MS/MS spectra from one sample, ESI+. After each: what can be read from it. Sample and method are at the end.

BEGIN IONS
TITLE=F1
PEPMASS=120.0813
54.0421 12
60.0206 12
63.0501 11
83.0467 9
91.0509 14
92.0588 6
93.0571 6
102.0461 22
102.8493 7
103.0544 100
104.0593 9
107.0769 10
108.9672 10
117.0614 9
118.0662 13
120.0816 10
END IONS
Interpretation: Composition C8H10N+; not identified further. A better scan would help confirm this. tR 34 s.
Annotated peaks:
  103.0544: C8H7+
  120.0816: C8H10N+ precursor

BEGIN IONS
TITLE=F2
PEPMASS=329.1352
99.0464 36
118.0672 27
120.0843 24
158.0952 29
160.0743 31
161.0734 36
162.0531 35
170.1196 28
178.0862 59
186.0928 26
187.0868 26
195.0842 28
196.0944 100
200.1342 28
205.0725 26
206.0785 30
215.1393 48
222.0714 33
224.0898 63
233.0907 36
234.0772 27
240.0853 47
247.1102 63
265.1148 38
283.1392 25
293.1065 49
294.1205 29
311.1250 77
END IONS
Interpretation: Ion C14H21N2O7+, likely [M+H]+ of C14H20N2O7; structure open. A better scan would help confirm this. tR 41 s.
Annotated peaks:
  158.0952: C11H12N+
  160.0743: C10H10NO+
  170.1196: C9H16NO2+
  178.0862: C10H12NO2+
  186.0928: C12H12NO+
  187.0868: C11H11N2O+
  195.0842: C7H15O6+
  205.0725: C8H13O6+
  215.1393: C10H19N2O3+
  233.0907: C12H13N2O3+
  234.0772: C12H12NO4+
  240.0853: C11H14NO5+
  247.1102: C13H15N2O3+
  311.1250: C14H19N2O6+

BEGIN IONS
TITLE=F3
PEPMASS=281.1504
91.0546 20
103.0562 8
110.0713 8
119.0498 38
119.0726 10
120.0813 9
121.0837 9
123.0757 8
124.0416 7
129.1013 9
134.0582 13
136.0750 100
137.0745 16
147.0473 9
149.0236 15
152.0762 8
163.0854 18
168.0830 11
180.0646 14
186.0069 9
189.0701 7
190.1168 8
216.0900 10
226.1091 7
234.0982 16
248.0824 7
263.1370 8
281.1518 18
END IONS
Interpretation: Ion C14H21N2O4+, likely [M+H]+ of C14H20N2O4; structure open. Likely class: Carboxylic acids and derivatives. A better scan would help confirm this. tR 42 s.
Annotated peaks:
  91.0546: C7H7+
  119.0498: C8H7O+
  120.0813: C8H10N+
  123.0757: C3H11N2O3+
  129.1013: C6H13N2O+
  136.0750: C8H10NO+
  149.0236: C8H5O3+
  163.0854: C9H11N2O+
  180.0646: C9H10NO3+
  226.1091: C11H16NO4+
  263.1370: C14H19N2O3+
  281.1518: C14H21N2O4+ precursor
Candidates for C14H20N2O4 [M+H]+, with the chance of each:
  2-(5-aminopentanoylamino)-3-(4-hydroxyphenyl)propanoic acid, NCCCCC(=O)NC(Cc1ccc(O)cc1)C(=O)O, p=8%
  Val-Tyr, CC(C)C(N)C(=O)NC(Cc1ccc(O)cc1)C(=O)O, p=7%
  Tyrosyl-Valine, CC(C)C(NC(=O)C(N)Cc1ccc(O)cc1)C(=O)O, p=4%
  not listed, p=81%

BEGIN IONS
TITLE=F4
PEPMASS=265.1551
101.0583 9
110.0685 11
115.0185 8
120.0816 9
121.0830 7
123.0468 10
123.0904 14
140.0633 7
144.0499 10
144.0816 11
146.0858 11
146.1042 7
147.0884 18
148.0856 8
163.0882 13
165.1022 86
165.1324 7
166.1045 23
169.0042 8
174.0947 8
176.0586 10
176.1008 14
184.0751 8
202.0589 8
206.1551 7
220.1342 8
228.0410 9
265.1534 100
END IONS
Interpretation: Ion C14H21N2O3+, likely [M+H]+ of C14H20N2O3; structure open. A better scan would help confirm this. tR 54 s.
Annotated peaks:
  101.0583: C5H9O2+
  120.0816: C8H10N+
  123.0904: C7H11N2+
  144.0816: C10H10N+
  163.0882: C9H11N2O+
  165.1022: C9H13N2O+
  184.0751: C12H10NO+
  206.1551: C13H20NO+
  220.1342: C13H18NO2+
  265.1534: C14H21N2O3+ precursor

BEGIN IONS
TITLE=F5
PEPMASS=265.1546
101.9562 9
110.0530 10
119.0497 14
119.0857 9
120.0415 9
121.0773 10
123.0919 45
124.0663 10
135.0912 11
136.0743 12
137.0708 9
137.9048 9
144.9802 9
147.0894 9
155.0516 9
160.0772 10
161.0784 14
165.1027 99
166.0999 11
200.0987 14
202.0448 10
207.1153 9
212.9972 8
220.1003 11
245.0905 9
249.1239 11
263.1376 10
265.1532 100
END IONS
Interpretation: Ion C14H21N2O3+, likely [M+H]+ of C14H20N2O3; structure open. A better scan would help confirm this. tR 55 s.
Annotated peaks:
  119.0497: C8H7O+
  119.0857: C9H11+
  121.0773: C7H9N2+
  123.0919: C7H11N2+
  135.0912: C8H11N2+
  136.0743: C8H10NO+
  137.0708: C7H9N2O+
  160.0772: C10H10NO+
  165.1027: C9H13N2O+
  207.1153: C11H15N2O2+
  249.1239: C13H17N2O3+
  265.1532: C14H21N2O3+ precursor

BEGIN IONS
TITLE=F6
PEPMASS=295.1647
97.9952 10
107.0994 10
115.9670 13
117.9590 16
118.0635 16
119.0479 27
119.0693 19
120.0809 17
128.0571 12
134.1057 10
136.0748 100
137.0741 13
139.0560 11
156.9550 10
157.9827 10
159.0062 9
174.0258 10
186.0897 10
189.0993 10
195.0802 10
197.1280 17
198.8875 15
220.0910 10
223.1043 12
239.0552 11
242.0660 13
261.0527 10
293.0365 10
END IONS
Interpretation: Ion C15H23N2O4+, likely [M+H]+ of C15H22N2O4; structure open. A better scan would help confirm this. tR 107 s.
Annotated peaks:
  118.0635: C8H8N+
  119.0479: C8H7O+
  119.0693: C5H11O3+
  120.0809: C8H10N+
  136.0748: C8H10NO+
  139.0560: C11H7+
  186.0897: C12H12NO+
  195.0802: C14H11O+
  197.1280: C10H17N2O2+

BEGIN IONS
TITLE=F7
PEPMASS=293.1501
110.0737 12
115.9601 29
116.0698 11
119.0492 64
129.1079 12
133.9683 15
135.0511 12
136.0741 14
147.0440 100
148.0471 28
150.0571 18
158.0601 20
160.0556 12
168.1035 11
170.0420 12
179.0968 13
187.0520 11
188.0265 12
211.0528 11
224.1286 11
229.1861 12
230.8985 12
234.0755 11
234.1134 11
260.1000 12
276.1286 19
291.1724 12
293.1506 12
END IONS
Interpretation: Mass differences fit C3H9N to 234.0755. By mass alone: 116.0698 C5H10NO2+. tR 132 s.

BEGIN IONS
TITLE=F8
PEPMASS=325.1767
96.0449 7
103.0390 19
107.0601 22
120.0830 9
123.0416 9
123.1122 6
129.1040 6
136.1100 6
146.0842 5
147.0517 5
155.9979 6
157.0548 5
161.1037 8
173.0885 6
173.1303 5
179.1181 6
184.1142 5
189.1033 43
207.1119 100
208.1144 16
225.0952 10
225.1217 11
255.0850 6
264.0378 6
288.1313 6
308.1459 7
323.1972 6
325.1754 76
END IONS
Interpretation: Best ion formula, uncertain: C16H25N2O5+. A better scan would help confirm this. tR 148 s.
Annotated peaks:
  96.0449: C5H6NO+
  103.0390: C4H7O3+
  107.0601: C6H7N2+
  123.0416: C2H7N2O4+
  129.1040: C6H13N2O+
  173.1303: C8H17N2O2+
  179.1181: C10H15N2O+
  184.1142: C13H14N+
  189.1033: C11H13N2O+
  207.1119: C11H15N2O2+
  225.1217: C11H17N2O3+
  308.1459: C16H22NO5+
  325.1754: C16H25N2O5+ precursor

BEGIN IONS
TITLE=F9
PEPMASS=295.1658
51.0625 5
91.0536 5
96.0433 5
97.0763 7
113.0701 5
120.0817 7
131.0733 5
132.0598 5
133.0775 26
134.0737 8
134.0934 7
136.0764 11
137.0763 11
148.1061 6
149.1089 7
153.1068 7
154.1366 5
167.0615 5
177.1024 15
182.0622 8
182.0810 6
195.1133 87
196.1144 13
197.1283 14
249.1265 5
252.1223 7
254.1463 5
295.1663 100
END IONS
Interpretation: [M+H]+ of C15H22N2O4; probably H-Tyr-Leu-OH, CC(C)CC(NC(=O)C(N)Cc1ccc(O)cc1)C(=O)O or a near isomer. Likely class: Carboxylic acids and derivatives. A better scan would help confirm this. tR 153 s.
Annotated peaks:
  91.0536: C7H7+
  96.0433: C5H6NO+
  97.0763: C5H9N2+
  113.0701: C5H9N2O+
  120.0817: C8H10N+
  133.0775: C8H9N2+
  136.0764: C8H10NO+
  149.1089: C9H13N2+
  177.1024: C10H13N2O+
  182.0622: C12H8NO+
  182.0810: C9H12NO3+
  195.1133: C10H15N2O2+
  197.1283: C10H17N2O2+
  252.1223: C13H18NO4+
  295.1663: C15H23N2O4+ precursor

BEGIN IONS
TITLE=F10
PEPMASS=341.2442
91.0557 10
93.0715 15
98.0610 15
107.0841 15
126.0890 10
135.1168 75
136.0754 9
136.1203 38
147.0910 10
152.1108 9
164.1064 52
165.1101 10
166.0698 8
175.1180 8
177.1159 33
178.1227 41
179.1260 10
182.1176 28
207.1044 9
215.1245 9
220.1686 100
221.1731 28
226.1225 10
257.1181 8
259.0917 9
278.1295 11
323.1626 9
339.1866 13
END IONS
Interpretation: By mass alone: 93.0715 C7H9+. Candidate ion formulas, none certain: C18H33N2O4+ (77% of fragment height). tR 166 s.

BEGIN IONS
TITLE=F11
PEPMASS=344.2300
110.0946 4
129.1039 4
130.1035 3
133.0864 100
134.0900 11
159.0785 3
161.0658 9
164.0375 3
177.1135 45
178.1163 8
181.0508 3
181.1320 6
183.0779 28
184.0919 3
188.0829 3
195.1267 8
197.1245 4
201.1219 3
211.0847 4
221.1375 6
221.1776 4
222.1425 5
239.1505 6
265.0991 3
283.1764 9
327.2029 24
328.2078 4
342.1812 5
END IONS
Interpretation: Tentatively heptaethylene glycol, OCCOCCOCCOCCOCCOCCOCCO (C14H30O8, [M+NH4]+). A better scan would help confirm this. tR 172 s.
Annotated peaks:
  133.0864: C6H13O3+
  177.1135: C8H17O4+
  239.1505: C10H23O6+
  283.1764: C12H27O7+
  327.2029: C14H31O8+
Candidates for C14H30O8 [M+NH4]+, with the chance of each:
  heptaethylene glycol, OCCOCCOCCOCCOCCOCCOCCO, p=54%
  not listed, p=46%

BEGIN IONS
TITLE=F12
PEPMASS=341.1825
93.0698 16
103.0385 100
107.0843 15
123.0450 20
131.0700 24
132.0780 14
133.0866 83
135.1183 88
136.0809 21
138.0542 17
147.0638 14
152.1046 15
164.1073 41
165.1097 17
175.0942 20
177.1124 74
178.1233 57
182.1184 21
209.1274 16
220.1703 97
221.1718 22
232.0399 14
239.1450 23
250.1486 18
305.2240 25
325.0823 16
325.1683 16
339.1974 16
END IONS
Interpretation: By mass alone: 135.1183 C10H15+, 103.0385 C4H7O3+. tR 176 s.

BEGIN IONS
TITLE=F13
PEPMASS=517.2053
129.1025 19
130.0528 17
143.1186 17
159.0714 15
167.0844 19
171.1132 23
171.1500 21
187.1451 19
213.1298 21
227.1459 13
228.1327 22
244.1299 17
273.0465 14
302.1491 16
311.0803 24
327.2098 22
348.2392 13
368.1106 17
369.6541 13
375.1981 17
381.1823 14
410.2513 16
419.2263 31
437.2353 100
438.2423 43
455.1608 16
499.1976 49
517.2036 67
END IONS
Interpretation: Mass differences fit H2O to 499.1976, HPO3 to 437.2353, H3PO4 to 419.2263. tR 180 s.

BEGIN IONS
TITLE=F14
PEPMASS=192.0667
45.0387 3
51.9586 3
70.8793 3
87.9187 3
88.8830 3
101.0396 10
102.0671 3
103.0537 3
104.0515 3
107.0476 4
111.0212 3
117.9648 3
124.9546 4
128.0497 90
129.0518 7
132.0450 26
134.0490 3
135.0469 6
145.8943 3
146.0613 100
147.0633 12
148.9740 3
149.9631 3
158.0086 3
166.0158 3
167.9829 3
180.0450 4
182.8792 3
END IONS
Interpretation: [M+H]+ of C10H9NO3, probably (2-oxo-2,3-dihydro-1H-indol-3-yl)acetic acid, O=C(O)CC1C(O)=Nc2ccccc21. Likely class: Indoles and derivatives. A better scan would help confirm this. tR 187 s.
Annotated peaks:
  101.0396: C8H5+
  107.0476: C7H7O+
  128.0497: C9H6N+
  132.0450: C8H6NO+
  146.0613: C9H8NO+
Candidates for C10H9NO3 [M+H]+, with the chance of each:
  (2-oxo-2,3-dihydro-1H-indol-3-yl)acetic acid, O=C(O)CC1C(O)=Nc2ccccc21, p=80%
  not listed, p=20%

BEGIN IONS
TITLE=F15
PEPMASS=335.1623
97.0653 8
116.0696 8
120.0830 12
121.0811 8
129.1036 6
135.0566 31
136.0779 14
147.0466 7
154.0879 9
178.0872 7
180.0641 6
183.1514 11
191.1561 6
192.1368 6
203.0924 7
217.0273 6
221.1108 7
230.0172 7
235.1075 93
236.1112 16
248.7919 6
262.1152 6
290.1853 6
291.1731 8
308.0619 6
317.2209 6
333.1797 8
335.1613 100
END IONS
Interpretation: By mass alone: 154.0879 C8H12NO2+, 116.0696 C5H10NO2+. Candidate ion formulas, none certain: C14H27N2O5S+ (88% of fragment height). tR 188 s.

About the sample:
Sample origin: Homo sapiens
Instrument: maXis
Study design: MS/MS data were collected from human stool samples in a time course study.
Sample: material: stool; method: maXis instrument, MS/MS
Project: Human Stool Study from Human Stool
